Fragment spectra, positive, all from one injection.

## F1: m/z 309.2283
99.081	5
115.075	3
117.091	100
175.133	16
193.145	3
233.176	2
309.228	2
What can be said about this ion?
[M+H]+ of C15H32O6; a weak lead is PPG (5), CC(O)COC(C)COC(C)COC(C)COC(C)CO or something close to it. Likely class: Organooxygen compounds. Confidence 0.51. RT 175 s.
Chance of each structure for C15H32O6 [M+H]+: PPG (5), CC(O)COC(C)COC(C)COC(C)COC(C)CO (0.20); OCCCOCCCOCCCOCCCOCCCO (0.10); CC(O)COCC(C)OC(C)COCC(C)OC(C)CO (0.08); CC(O)COC(C)COCC(C)OCC(C)OCC(C)O (0.05); CC(O)COCC(C)OCC(C)OCC(C)OCC(C)O (in silico) (0.03); not listed (0.54)

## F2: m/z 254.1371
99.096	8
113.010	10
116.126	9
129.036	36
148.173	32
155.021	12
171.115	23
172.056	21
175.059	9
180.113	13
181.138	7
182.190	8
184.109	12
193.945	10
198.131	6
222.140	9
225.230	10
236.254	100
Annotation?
Best ion formula, uncertain: C11H21NNaO4+. Another ion of the same compound would help confirm this. Some main peaks are unassigned, so the spectrum may be mixed. RT 179 s.

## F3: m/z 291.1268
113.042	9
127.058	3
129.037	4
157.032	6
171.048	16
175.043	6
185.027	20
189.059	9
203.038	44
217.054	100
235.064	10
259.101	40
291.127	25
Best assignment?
Mass differences fit CH4O to 259.101. Best ion formula, uncertain: C13H23O5S+. Confidence 0.66. RT 192 s.

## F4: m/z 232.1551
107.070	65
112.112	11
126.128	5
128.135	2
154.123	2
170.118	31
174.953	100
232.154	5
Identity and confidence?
Best ion formula, uncertain: C11H22NO4+. Confidence 0.64. RT 194 s.

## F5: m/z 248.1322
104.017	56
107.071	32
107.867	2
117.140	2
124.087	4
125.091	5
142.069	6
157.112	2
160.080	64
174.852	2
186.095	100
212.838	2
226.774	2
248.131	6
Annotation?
C11H22NO3S+; most likely C11H21NO3S as [M+H]+. No structure assigned. Confidence 0.83. RT 199 s.
Chance of each structure for C11H21NO3S [M+H]+: OCCOCCOC(=S)NC1CCCCC1 (in silico) (0.21); not listed (0.79)

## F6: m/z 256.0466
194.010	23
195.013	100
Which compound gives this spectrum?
The ion is C11H14NO2S2+. This scan alone may not settle the call. Some main peaks are unassigned, so the spectrum may be mixed. RT 205 s.

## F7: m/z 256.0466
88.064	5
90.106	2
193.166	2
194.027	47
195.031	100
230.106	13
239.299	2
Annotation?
C11H14NO2S2+; most likely C11H13NO2S2 as [M+H]+. No structure assigned. This scan alone may not settle the call. Confidence 0.92. RT 206 s.
Chance of each structure for C11H13NO2S2 [M+H]+: 2-[2-(1,3-benzothiazol-2-ylsulfanyl)ethoxy]ethanol, OCCOCCSc1nc2ccccc2s1 (0.43); not listed (0.57)

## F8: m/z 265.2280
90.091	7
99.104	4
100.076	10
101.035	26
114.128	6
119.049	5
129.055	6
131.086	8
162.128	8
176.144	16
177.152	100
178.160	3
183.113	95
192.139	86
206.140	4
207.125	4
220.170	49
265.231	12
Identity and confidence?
Mass differences fit C2H7N to 220.170. Low-mass fragments fit 162.128 C11H16N+, 100.076 C5H10NO+, 90.091 C4H12NO+. No formula scored well. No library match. RT 206 s.

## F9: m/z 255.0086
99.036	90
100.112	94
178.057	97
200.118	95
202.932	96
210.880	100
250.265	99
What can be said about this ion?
Best ion formula, uncertain: C10H11N2S3+. This scan alone may not settle the call. RT 208 s.

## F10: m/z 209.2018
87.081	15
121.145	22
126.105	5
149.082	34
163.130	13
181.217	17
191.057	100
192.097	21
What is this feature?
Best ion formula, uncertain: C13H25N2+. This scan alone may not settle the call. Some main peaks are unassigned, so the spectrum may be mixed. RT 211 s.

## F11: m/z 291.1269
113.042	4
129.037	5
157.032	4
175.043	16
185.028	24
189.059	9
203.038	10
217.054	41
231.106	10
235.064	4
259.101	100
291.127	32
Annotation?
Mass differences fit CH4O to 259.101. Best ion formula, uncertain: C13H23O5S+. Confidence 0.66. RT 211 s.

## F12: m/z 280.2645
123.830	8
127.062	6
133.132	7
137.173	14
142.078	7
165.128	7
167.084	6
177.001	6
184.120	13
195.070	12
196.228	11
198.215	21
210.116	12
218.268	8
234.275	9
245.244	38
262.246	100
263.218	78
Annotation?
Best ion formula, uncertain: C18H34NO+. This scan alone may not settle the call. Some main peaks are unassigned, so the spectrum may be mixed. RT 215 s.

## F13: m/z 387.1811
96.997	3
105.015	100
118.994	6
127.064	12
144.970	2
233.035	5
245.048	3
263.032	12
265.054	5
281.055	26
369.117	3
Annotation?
Best ion formula, uncertain: C22H27O6+. Another ion of the same compound would help confirm this. Some main peaks are unassigned, so the spectrum may be mixed. RT 216 s.

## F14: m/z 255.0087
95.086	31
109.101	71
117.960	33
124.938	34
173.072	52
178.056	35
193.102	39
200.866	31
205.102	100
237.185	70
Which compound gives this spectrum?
Best ion formula, uncertain: C10H11N2S3+. This scan alone may not settle the call. RT 219 s.

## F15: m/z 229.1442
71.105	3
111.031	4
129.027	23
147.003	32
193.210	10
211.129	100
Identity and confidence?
The ion is C12H21O4+. This scan alone may not settle the call. Some main peaks are unassigned, so the spectrum may be mixed. RT 223 s.

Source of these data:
Sample origin: Homo sapiens
Acquired on: LTQ Orbitrap Velos
Treatment: SARS-CoV-2 infection (USA-WA1/2020)
Material: cells
Strain: HEK293T-ACE2
Study: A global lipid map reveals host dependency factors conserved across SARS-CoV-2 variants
